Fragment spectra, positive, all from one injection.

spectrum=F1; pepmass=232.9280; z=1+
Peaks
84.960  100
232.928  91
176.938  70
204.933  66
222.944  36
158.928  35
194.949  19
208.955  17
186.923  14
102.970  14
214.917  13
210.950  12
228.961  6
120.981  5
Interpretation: Reads as inorganic or metal-containing ion. tR 0.2 min.

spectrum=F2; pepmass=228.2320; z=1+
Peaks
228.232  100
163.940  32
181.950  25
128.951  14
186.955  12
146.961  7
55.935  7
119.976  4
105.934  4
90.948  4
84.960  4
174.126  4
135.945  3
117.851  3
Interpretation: Reads as inorganic or metal-containing ion. tR 0.2 min.

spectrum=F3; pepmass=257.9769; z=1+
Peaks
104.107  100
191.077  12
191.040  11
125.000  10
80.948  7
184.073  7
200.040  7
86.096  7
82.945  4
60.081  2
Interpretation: Reads as inorganic or metal-containing ion. A better scan would help confirm this. tR 0.2 min.

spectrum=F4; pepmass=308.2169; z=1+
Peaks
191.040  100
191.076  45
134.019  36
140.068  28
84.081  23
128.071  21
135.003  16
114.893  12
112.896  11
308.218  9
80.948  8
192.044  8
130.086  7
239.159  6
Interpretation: The ion is C13H30N3O5+. A better scan would help confirm this. Much of the strong signal is not assigned to this ion. tR 0.2 min.

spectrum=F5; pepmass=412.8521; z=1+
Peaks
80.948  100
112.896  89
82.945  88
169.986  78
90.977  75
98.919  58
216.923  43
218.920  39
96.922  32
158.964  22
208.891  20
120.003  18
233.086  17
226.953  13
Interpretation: Reads as inorganic or metal-containing ion. tR 0.3 min.

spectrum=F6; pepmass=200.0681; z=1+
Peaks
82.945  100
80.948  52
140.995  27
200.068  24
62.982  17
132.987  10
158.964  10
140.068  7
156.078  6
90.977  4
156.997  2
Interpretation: The ion is C7H15KNO3+. This ion alone may not settle the call. Much of the strong signal is not assigned to this ion. tR 0.3 min.

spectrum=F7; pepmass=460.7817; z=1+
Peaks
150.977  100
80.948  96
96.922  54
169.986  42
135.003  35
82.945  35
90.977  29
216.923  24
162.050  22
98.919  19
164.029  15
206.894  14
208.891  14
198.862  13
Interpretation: Reads as inorganic or metal-containing ion. tR 0.3 min.

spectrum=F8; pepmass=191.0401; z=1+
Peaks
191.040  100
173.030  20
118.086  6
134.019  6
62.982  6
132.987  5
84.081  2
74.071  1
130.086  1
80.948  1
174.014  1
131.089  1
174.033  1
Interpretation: Neutral losses: H2O to 173.030. tR 0.3 min.

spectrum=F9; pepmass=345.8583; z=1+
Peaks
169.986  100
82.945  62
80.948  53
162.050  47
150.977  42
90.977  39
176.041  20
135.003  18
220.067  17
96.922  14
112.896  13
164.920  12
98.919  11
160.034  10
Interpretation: Reads as inorganic or metal-containing ion. tR 0.3 min.

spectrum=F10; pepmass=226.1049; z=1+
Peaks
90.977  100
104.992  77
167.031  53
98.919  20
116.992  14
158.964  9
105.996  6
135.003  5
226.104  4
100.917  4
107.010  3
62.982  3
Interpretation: Best ion formula, uncertain: C9H17NNaO4+. Much of the strong signal is not assigned to this ion. tR 0.3 min.

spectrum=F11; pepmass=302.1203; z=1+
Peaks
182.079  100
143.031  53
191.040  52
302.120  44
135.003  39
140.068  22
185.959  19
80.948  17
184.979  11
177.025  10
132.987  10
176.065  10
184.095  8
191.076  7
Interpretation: Best ion formula, uncertain: C11H21NNaO7+. tR 0.3 min.
Possible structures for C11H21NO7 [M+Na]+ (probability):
  CC(C)C(NC(C=O)C(O)C(O)C(O)CO)C(=O)O: 30%
  something else: 70%
Assigned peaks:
  140.068: C5H11NNaO2+
  143.031: C4H8NaO4+
  182.079: C7H13NNaO3+
  184.095: C7H15NNaO3+
  302.120: C11H21NNaO7+ precursor

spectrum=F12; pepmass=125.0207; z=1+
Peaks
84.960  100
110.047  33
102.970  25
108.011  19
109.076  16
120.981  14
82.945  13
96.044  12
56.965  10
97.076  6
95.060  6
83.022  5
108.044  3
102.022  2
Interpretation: No annotation. tR 0.3 min.

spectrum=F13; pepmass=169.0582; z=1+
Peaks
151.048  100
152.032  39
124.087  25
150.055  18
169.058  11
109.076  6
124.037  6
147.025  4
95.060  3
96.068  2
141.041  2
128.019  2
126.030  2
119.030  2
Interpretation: Likely Glutamine, NC(=O)CCC(N)C(=O)O (C5H10N2O3, [M+Na]+). Class: Carboxylic acids and derivatives. tR 0.3 min.
Possible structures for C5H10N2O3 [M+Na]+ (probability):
  Glutamine, NC(=O)CCC(N)C(=O)O: 82%
  something else: 18%
Assigned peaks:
  124.037: C4H7NNaO2+ (loss of CH3NO)
  151.048: C5H8N2NaO2+ (loss of H2O)
  152.032: C5H7NNaO3+ (loss of NH3)
  169.058: C5H10N2NaO3+ precursor

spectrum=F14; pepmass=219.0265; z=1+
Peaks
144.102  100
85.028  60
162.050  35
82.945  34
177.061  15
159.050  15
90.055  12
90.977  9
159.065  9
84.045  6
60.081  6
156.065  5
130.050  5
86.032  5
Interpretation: Best ion formula, uncertain: C6H12KO6+. This ion alone may not settle the call. Much of the strong signal is not assigned to this ion. tR 0.3 min.

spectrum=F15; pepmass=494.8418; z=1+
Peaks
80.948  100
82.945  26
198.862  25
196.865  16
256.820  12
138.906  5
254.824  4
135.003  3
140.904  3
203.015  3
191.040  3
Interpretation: Reads as inorganic or metal-containing ion. tR 0.3 min.

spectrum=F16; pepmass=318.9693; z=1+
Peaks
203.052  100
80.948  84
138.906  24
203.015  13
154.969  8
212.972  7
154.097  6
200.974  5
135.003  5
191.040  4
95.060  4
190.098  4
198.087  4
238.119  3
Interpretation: Neutral losses: C6H12O6 to 138.906. tR 0.3 min.

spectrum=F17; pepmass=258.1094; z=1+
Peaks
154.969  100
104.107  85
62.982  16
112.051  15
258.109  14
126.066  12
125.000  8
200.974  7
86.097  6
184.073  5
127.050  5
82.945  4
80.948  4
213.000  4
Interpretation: The ion is C8H21NO6P+. tR 0.3 min.

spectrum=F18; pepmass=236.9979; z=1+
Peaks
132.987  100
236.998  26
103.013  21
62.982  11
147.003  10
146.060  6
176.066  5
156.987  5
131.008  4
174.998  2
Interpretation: Formula candidates: C7H10O5PS+ (63% of fragment height). tR 0.4 min.

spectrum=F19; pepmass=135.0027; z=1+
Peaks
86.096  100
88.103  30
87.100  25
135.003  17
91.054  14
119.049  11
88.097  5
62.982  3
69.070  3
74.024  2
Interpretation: Unknown. tR 0.4 min.

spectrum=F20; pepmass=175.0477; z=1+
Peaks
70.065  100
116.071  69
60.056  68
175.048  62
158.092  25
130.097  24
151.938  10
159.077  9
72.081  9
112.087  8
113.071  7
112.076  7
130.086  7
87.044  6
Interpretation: The ion is C7H8N2NaO2+. This ion alone may not settle the call. tR 0.4 min.

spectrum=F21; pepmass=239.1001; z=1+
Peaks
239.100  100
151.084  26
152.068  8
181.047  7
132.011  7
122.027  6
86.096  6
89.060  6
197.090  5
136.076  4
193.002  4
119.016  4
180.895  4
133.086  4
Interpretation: [M+Na]+ of C9H16N2O4; a weak lead is 2,5-Bis(acetylamino)pentanoic acid, CC(=O)NCCCC(NC(C)=O)C(=O)O or something close to it. Class: Carboxylic acids and derivatives. tR 0.4 min.
Possible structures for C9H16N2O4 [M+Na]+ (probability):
  2,5-Bis(acetylamino)pentanoic acid, CC(=O)NCCCC(NC(C)=O)C(=O)O: 43%
  something else: 57%
Assigned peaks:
  86.096: C5H12N+
  89.060: C4H9O2+
  133.086: C6H13O3+
  136.076: C8H10NO+
  151.084: C6H12N2NaO+ (loss of C3H4O3)
  152.068: C6H11NNaO2+ (loss of C3H5NO2)
  181.047: C7H10NaO4+ (loss of C2H6N2)
  197.090: C7H14N2NaO3+ (loss of C2H2O)
  239.100: C9H16N2NaO4+ precursor

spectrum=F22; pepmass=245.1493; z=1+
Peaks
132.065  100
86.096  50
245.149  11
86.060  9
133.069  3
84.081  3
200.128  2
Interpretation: Likely CC(C)CC(N)C(=O)N1CC(O)CC1C(=O)O or a close isomer (C11H20N2O4, [M+H]+). Class: Carboxylic acids and derivatives. tR 0.4 min.
Possible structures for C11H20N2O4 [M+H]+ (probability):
  CC(C)CC(N)C(=O)N1CC(O)CC1C(=O)O: 70%
  isoleucyl-hydroxyproline, CCC(C)C(N)C(=O)N1CC(O)CC1C(=O)O: 13%
  something else: 17%
Assigned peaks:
  86.060: C4H8NO+
  86.096: C5H12N+
  132.065: C5H10NO3+
  245.149: C11H21N2O4+ precursor

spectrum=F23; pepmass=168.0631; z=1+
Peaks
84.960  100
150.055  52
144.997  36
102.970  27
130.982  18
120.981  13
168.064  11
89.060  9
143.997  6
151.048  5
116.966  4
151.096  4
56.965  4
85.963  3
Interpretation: The ion is C6H11NNaO3+. This ion alone may not settle the call. Much of the strong signal is not assigned to this ion. tR 0.4 min.

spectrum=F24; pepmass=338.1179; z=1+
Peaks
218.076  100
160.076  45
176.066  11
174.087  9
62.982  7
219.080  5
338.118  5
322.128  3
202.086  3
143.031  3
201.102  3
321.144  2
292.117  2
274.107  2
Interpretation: Neutral losses: C6H10O5 to 176.066. Small ions: 174.087 C6H12N3O3+. tR 0.4 min.

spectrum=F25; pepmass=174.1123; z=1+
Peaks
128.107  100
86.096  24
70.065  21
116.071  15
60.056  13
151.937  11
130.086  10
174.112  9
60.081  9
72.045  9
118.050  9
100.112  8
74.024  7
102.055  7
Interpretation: Tentatively CC(=O)CC(C)NC(C)C(=O)O (C8H15NO3, [M+H]+). tR 0.4 min.
Possible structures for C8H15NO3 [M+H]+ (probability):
  CC(=O)CC(C)NC(C)C(=O)O: 55%
  N-acetyl-l-leucine, CC(=O)NC(CC(C)C)C(=O)O: 7%
  something else: 38%
Assigned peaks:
  60.081: C3H10N+
  70.065: C4H8N+
  72.045: C3H6NO+
  74.024: C2H4NO2+
  86.096: C5H12N+ (loss of C3H4O3)
  100.112: C6H14N+ (loss of C2H2O3)
  102.055: C4H8NO2+ (loss of C4H8O)
  116.071: C5H10NO2+ (loss of C3H6O)
  118.050: C4H8NO3+ (loss of C4H8)
  128.107: C7H14NO+ (loss of CH2O2)
  130.086: C6H12NO2+ (loss of C2H4O)
  174.112: C8H16NO3+ precursor

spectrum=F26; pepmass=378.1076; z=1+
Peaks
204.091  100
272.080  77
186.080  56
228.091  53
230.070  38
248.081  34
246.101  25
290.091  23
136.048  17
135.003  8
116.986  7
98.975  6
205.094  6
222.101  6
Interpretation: Formula candidates: C11H26NO9P2+ (87% of fragment height). If C11H26NO9P2+: fragments: 290.091 C8H22NO6P2+, 272.080 C8H20NO5P2+, 248.081 C6H20NO5P2+, 246.101 C7H22NO4P2+, 230.070 C6H18NO4P2+, 228.091 C7H20NO3P2+, 204.091 C5H20NO3P2+, 116.986 H7O3P2+. tR 0.5 min.

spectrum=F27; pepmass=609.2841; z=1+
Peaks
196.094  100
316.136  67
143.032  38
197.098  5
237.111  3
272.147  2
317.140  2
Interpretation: Best ion formula, uncertain: C24H46N2NaO14+. Class: Carboxylic acids and derivatives. tR 0.5 min.
Assigned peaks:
  143.032: C4H8NaO4+
  196.094: C8H15NNaO3+
  316.136: C12H23NNaO7+

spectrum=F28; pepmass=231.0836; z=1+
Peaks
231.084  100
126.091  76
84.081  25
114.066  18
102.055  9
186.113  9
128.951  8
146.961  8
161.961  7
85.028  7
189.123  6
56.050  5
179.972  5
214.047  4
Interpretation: Small ions: 126.091 C7H12NO+, 114.066 C4H8N3O+, 102.055 C4H8NO2+, 84.081 C5H10N+. Often a marker: 84.081 (lysine or pipecolate immonium); isomers are possible. tR 0.5 min.

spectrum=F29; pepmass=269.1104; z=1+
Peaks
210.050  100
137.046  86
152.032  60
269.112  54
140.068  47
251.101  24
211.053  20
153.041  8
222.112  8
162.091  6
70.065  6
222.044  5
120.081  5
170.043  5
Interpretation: C10H18N2NaO5+; most likely C10H18N2O5 as [M+Na]+. No structure assigned. Class: Carboxylic acids and derivatives. tR 0.5 min.
Assigned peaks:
  70.065: C4H8N+
  120.081: C8H10N+
  140.068: C5H11NNaO2+
  152.032: C5H7NNaO3+
  170.043: C5H9NNaO4+ (loss of C5H9NO)
  251.101: C10H16N2NaO4+ (loss of H2O)
  269.112: C10H18N2NaO5+ precursor
